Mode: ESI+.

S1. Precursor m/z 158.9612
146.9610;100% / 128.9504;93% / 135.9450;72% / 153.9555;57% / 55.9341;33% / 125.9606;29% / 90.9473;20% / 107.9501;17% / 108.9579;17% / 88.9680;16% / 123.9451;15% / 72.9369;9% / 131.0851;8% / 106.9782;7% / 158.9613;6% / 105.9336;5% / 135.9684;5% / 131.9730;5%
Reads as inorganic or metal-containing ion. (p = 0.80). RT 631 s.

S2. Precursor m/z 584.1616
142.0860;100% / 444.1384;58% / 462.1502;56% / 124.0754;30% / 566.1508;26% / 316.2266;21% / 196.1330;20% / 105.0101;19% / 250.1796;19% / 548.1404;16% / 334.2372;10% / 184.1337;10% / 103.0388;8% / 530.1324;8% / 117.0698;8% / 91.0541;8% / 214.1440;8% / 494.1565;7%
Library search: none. No formula scored well. Losses from the precursor: H2O to 566.1508, 2 H2O to 548.1404. By mass alone: 142.0860 C7H12NO2+, 124.0754 C7H10NO+, 117.0698 C9H9+, 103.0388 C4H7O3+, 91.0541 C7H7+. RT 595 s.

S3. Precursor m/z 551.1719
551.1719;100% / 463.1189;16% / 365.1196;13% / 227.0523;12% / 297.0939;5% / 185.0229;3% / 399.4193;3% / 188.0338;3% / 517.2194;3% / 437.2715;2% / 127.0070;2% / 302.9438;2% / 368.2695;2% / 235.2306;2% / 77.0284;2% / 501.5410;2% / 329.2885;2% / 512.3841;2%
C24H32NaO13+; most likely C24H32O13 as [M+Na]+. No structure assigned. A better scan would help confirm this. (p = 0.87). RT 614 s.
Annotated peaks: m/z 227.0523 C8H12NaO6+ | m/z 297.0939 C12H18NaO7+ | m/z 365.1196 C16H22NaO8+ | m/z 463.1189 C20H24NaO11+ | m/z 551.1719 C24H32NaO13+ precursor

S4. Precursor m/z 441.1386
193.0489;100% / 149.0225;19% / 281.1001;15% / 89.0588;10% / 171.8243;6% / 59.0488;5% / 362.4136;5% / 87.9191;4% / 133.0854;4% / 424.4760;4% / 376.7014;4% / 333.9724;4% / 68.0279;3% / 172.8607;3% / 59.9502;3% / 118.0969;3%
Best ion formula, uncertain: C20H25O11+. (p = 0.78). RT 580 s.
Annotated peaks: m/z 59.0488 C3H7O+ | m/z 89.0588 C4H9O2+ | m/z 149.0225 C8H5O3+ | m/z 193.0489 C10H9O4+

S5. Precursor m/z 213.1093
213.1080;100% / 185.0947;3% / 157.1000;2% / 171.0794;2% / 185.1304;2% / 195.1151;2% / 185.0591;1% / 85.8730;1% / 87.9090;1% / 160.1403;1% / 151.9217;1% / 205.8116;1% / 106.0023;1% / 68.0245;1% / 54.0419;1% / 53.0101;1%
Ion formula C9H18NaO4+; adduct and structure open. This ion alone may not settle the call. RT 613 s.

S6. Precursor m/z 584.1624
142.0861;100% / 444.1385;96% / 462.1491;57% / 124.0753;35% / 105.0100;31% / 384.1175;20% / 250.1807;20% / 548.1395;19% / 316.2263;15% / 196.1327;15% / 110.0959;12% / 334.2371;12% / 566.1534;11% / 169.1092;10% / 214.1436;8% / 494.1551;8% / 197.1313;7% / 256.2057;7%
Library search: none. No formula scored well. Losses from the precursor: 2 H2O to 548.1395. By mass alone: 142.0861 C7H12NO2+, 124.0753 C7H10NO+, 110.0959 C7H12N+. RT 626 s.

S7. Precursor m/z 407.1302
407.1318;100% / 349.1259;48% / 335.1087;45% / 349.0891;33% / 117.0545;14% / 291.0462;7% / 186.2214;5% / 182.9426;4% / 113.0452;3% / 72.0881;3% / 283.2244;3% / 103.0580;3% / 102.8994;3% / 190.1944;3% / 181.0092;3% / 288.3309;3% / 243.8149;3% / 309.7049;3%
Best ion formula, uncertain: C18H24NaO9+. A better scan would help confirm this. (p = 0.72). RT 624 s.
Annotated peaks: m/z 117.0545 C5H9O3+ | m/z 291.0462 C12H12NaO7+ | m/z 335.1087 C15H20NaO7+ | m/z 349.0891 C15H18NaO8+ | m/z 349.1259 C16H22NaO7+ | m/z 407.1318 C18H24NaO9+ precursor

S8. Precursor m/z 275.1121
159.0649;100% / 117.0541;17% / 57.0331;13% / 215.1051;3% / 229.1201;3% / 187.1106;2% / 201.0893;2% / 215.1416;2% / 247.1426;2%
Best ion formula, uncertain: C12H19O7+. (p = 0.57). RT 586 s.
Annotated peaks: m/z 57.0331 C3H5O+ | m/z 117.0541 C5H9O3+ | m/z 159.0649 C7H11O4+
Structure candidates for C12H18O7 [M+H]+, most likely first: 2,3-diacetyloxypropyl 4-oxopentanoate, CC(=O)CCC(=O)OCC(COC(C)=O)OC(C)=O, p=0.09 | CC(=O)CCC(=O)OC(COC(C)=O)COC(C)=O (in silico), p=0.08 | not listed, p=0.83

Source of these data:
Source given for the study: environmental samples
Instrument: Q Exactive
Preparation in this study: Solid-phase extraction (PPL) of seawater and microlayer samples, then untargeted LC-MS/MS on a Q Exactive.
This injection: material: sea surface microlayer; setting: seaspray mesocosm; extract: solid-phase extraction (PPL)
Title: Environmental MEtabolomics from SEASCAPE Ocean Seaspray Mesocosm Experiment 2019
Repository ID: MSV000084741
